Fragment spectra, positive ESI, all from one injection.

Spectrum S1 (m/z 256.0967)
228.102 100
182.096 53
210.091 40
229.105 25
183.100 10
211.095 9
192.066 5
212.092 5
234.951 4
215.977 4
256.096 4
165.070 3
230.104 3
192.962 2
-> Tentative composition C15H14NO3+. Eluted at 1212 s.
Peak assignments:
256.096: C15H14NO3+ precursor
228.102: C14H14NO2+ (loss of CO)
210.091: C14H12NO+ (loss of CH2O2)
192.066: C10H10NO3+ (loss of C5H4)
182.096: C13H12N+ (loss of C2H2O3)

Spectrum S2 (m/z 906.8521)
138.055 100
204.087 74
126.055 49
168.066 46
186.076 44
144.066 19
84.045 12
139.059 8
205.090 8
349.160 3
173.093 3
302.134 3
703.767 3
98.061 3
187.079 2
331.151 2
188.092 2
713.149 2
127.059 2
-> By mass alone: 168.066 C8H10NO3+, 144.066 C6H10NO3+, 138.055 C7H8NO2+, 126.055 C6H8NO2+, 84.045 C4H6NO+. Eluted at 1214 s.

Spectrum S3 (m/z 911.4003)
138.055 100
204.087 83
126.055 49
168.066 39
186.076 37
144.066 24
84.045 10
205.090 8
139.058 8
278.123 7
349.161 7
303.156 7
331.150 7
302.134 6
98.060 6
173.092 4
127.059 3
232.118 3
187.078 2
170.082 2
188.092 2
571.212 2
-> By mass alone: 168.066 C8H10NO3+, 144.066 C6H10NO3+, 138.055 C7H8NO2+, 126.055 C6H8NO2+, 98.060 C5H8NO+, 84.045 C4H6NO+. Eluted at 1218 s.

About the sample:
Source: Clostridium difficile
Instrument: UHPLC dionex 3000- qExactive Focus
Strain: 630Δerm
Material: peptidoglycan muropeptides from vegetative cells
Medium: sporulation medium
Time: 6 h exponential growth
Genotype: csfV ΔpgdA ΔpgdB triple mutant
Dataset: 2020 LCMS CdifficilePGs deacetylation
